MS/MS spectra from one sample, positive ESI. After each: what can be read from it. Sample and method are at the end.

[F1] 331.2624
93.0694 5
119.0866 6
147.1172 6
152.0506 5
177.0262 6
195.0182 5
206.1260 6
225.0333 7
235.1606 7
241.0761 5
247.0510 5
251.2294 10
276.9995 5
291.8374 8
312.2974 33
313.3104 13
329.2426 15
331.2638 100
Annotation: The ion is C20H36NaO2+. Another ion of the same compound would help confirm this. Elutes at 83 s.

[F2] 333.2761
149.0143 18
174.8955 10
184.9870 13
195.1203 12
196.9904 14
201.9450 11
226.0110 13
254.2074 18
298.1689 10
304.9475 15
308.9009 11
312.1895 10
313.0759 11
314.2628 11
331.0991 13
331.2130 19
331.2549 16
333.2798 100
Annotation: Best ion formula, uncertain: C20H38NaO2+. Another ion of the same compound would help confirm this. Much of the strong signal is not assigned to this ion. Elutes at 334 s.

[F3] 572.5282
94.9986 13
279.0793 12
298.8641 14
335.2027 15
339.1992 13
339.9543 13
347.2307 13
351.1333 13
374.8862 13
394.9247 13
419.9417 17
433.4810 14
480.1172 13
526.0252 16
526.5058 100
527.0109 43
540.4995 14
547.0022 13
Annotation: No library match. Formula: undetermined. Mass differences fit CH4O to 540.4995. Elutes at 168 s.

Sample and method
Mass spectrometer: maXis
Run type: blank
Data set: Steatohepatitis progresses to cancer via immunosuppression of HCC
